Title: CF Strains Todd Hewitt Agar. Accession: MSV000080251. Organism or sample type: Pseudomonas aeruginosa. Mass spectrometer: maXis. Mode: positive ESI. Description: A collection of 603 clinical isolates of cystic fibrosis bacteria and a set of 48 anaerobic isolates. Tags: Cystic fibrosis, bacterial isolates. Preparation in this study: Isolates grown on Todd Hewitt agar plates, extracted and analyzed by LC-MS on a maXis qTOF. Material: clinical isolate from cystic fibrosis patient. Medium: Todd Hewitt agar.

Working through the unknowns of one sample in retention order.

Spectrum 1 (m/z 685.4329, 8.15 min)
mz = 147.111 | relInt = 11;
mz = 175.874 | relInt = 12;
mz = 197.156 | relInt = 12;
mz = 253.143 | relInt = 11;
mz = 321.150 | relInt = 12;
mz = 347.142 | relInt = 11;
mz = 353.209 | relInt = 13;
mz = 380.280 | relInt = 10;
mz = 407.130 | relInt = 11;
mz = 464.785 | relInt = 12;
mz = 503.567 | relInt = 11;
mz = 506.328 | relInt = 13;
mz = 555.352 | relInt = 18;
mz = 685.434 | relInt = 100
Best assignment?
The ion is C42H63NaO4P+. This ion alone may not settle the call.

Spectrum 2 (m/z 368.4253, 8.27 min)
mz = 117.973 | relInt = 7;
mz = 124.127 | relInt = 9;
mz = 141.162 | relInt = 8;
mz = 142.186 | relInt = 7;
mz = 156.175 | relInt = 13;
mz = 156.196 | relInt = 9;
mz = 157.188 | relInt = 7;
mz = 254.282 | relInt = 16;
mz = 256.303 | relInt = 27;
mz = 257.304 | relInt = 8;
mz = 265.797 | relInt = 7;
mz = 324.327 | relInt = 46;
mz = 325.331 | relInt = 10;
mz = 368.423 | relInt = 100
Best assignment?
C25H54N+; most likely C25H54N as [M]+. No structure assigned.

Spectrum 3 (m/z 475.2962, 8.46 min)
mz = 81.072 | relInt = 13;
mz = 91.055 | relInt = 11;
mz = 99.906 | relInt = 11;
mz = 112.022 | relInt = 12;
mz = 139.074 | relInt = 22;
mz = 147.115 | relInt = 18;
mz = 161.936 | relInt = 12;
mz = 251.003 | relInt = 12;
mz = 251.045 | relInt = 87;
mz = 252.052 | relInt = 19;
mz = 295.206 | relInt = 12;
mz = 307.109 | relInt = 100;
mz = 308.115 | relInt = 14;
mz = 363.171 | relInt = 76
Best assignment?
Ion formula probably C28H44O4P+. Likely class: Organic phosphoric acids and derivatives.
Peak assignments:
  363.171 C20H28O4P+
  307.109 C16H20O4P+
  295.206 C21H27O+
  251.045 C12H12O4P+
  91.055 C7H7+
Ranked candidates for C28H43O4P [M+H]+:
  CC(C)(C)CC(C)(C)c1ccc(OP(=O)(O)Oc2ccc(C(C)(C)CC(C)(C)C)cc2)cc1: 0.33
  bis(2,4-ditert-butylphenyl) hydrogen phosphate, CC(C)(C)c1ccc(OP(=O)(O)Oc2ccc(C(C)(C)C)cc2C(C)(C)C)c(C(C)(C)C)c1: 0.06
  bis(4-tert-butylphenyl) 2-ethylhexyl phosphate, CCCCC(CC)COP(=O)(Oc1ccc(C(C)(C)C)cc1)Oc1ccc(C(C)(C)C)cc1: 0.06
  bis(4-octylphenyl) hydrogen phosphate, CCCCCCCCc1ccc(OP(=O)(O)Oc2ccc(CCCCCCCC)cc2)cc1: 0.04
  other: 0.51

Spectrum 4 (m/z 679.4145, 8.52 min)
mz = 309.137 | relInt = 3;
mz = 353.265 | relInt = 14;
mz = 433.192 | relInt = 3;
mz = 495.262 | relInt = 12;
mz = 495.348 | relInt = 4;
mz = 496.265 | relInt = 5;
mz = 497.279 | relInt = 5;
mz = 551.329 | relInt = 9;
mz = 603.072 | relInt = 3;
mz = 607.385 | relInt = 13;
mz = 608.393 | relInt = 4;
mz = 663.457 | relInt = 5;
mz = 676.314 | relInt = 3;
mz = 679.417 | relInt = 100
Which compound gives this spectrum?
Ion formula probably C39H60NaO8+. This ion alone may not settle the call.

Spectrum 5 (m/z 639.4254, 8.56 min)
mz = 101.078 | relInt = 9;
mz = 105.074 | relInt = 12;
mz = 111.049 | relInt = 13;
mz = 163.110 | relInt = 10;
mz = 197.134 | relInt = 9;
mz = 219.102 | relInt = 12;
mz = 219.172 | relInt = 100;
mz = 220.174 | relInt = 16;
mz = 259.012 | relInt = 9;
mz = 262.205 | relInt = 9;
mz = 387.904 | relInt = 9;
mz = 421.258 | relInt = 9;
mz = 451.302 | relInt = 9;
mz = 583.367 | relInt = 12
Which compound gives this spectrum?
Ion formula probably C39H59O7+. This ion alone may not settle the call.
Peak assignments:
  451.302 C26H43O6+
  421.258 C24H37O6+
  219.172 C15H23O+
  219.102 C13H15O3+

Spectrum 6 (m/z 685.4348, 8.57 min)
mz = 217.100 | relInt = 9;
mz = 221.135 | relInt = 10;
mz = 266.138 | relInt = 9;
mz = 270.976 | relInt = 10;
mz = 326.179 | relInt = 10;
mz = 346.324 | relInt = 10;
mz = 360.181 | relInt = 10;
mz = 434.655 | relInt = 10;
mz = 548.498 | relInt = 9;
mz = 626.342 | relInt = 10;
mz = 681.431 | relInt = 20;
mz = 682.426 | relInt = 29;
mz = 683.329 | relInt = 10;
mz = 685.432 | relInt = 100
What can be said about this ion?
The ion is C42H63NaO4P+. This ion alone may not settle the call.

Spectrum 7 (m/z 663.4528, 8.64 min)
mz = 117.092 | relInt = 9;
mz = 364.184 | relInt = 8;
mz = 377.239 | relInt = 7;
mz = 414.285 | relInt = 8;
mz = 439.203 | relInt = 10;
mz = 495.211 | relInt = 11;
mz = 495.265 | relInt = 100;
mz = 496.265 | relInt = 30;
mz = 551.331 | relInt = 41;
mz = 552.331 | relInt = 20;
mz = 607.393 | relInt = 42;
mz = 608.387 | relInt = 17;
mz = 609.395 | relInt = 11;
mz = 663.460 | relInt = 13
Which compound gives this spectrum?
[M+H]+ of C42H63O4P, probably Tris(2,4-di-tert-butylphenyl)phosphate, CC(C)(C)c1ccc(OP(=O)(Oc2ccc(C(C)(C)C)cc2C(C)(C)C)Oc2ccc(C(C)(C)C)cc2C(C)(C)C)c(C(C)(C)C)c1. Likely class: Organic phosphoric acids and derivatives.
Peak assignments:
  607.393 C38H56O4P+
  551.331 C34H48O4P+
  495.265 C30H40O4P+
  439.203 C26H32O4P+
Ranked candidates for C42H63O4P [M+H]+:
  Tris(2,4-di-tert-butylphenyl)phosphate, CC(C)(C)c1ccc(OP(=O)(Oc2ccc(C(C)(C)C)cc2C(C)(C)C)Oc2ccc(C(C)(C)C)cc2C(C)(C)C)c(C(C)(C)C)c1: 0.79
  tris(2,6-ditert-butylphenyl) phosphate, CC(C)(C)c1cccc(C(C)(C)C)c1OP(=O)(Oc1c(C(C)(C)C)cccc1C(C)(C)C)Oc1c(C(C)(C)C)cccc1C(C)(C)C: 0.03
  tris(2,5-ditert-butylphenyl) phosphate, CC(C)(C)c1ccc(C(C)(C)C)c(OP(=O)(Oc2cc(C(C)(C)C)ccc2C(C)(C)C)Oc2cc(C(C)(C)C)ccc2C(C)(C)C)c1: 0.03
  other: 0.15

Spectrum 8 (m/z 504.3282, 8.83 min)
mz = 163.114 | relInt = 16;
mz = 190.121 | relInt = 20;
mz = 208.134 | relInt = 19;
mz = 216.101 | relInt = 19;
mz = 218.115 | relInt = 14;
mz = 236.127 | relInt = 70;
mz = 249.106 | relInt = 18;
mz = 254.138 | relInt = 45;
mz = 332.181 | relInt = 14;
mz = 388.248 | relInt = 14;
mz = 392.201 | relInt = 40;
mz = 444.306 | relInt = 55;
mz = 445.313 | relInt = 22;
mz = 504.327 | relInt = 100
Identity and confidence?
Formula candidates: C24H46N3O8+, score 0.09. Neutral losses: C2H4O2 to 444.306.

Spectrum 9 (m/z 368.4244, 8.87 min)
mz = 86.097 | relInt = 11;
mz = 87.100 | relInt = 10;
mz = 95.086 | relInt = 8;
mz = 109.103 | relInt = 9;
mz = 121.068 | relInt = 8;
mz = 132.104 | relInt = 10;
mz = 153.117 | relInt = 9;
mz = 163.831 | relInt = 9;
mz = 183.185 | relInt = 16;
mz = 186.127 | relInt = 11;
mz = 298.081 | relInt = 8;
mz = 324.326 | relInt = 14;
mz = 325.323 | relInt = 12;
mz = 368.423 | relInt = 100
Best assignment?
Ion formula probably C25H54N+. A better scan would help confirm this.

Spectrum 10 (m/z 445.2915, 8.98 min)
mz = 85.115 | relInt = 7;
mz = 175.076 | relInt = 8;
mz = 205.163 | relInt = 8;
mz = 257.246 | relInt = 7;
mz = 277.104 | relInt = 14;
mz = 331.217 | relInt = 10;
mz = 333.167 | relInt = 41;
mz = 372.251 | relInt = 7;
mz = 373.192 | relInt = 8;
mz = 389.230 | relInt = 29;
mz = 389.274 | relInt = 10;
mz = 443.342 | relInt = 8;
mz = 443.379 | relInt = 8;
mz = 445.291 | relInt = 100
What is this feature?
Ion formula probably C25H42NaO5+. This ion alone may not settle the call.

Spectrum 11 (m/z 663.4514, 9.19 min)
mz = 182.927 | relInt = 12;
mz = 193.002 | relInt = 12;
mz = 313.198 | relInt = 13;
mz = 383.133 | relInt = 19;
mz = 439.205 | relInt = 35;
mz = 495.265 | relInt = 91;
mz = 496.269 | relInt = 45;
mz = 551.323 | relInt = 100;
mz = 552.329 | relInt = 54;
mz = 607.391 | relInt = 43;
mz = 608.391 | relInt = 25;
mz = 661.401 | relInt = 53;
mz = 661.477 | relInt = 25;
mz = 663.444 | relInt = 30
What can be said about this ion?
[M+H]+ of C42H63O4P, probably Tris(2,4-di-tert-butylphenyl)phosphate, CC(C)(C)c1ccc(OP(=O)(Oc2ccc(C(C)(C)C)cc2C(C)(C)C)Oc2ccc(C(C)(C)C)cc2C(C)(C)C)c(C(C)(C)C)c1.

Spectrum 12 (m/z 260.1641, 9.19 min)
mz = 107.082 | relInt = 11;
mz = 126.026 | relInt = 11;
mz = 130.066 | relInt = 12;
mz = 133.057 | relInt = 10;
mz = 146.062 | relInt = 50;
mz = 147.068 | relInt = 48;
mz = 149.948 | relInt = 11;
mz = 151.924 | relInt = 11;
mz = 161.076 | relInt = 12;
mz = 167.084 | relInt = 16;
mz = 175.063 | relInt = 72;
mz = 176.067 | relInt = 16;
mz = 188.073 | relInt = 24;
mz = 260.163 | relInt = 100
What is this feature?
Tentatively 2-heptyl-3-hydroxy-4(1H)-Quinolone, CCCCCCCc1nc2ccccc2c(O)c1O (C16H21NO2, [M+H]+).

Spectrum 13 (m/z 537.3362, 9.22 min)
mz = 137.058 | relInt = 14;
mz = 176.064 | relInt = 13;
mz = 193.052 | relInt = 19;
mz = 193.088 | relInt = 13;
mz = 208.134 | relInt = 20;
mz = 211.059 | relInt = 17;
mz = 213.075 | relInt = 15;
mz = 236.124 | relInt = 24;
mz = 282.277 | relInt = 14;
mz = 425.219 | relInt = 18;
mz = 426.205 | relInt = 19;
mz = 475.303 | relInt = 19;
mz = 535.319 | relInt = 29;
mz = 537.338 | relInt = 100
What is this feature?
Ion formula probably C28H50NaO8+. This spectrum alone may not be enough to confirm it.

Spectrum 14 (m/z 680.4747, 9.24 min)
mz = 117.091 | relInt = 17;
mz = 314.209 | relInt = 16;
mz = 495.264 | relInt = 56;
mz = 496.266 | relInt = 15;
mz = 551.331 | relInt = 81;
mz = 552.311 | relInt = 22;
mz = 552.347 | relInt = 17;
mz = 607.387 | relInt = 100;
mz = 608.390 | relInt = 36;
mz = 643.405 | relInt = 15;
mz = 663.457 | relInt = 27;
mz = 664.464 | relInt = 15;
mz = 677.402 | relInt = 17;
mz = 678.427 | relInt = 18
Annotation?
Tentatively Tris(2,4-di-tert-butylphenyl)phosphate, CC(C)(C)c1ccc(OP(=O)(Oc2ccc(C(C)(C)C)cc2C(C)(C)C)Oc2ccc(C(C)(C)C)cc2C(C)(C)C)c(C(C)(C)C)c1 (C42H63O4P, [M+NH4]+). A better scan would help confirm this.
Peak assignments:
  663.457 C42H64O4P+
  607.387 C38H56O4P+
  551.331 C34H48O4P+
  495.264 C30H40O4P+
Ranked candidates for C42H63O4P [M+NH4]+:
  Tris(2,4-di-tert-butylphenyl)phosphate, CC(C)(C)c1ccc(OP(=O)(Oc2ccc(C(C)(C)C)cc2C(C)(C)C)Oc2ccc(C(C)(C)C)cc2C(C)(C)C)c(C(C)(C)C)c1: 0.61
  other: 0.39

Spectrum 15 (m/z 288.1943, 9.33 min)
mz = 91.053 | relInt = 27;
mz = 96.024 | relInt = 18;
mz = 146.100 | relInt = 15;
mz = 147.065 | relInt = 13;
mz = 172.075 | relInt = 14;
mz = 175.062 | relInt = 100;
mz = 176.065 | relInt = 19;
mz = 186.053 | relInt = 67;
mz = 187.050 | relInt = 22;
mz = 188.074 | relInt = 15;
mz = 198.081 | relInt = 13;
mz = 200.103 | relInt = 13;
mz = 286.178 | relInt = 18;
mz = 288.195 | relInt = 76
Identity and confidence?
Ion formula probably C18H26NO2+. Much of the strong signal is not assigned to this ion.
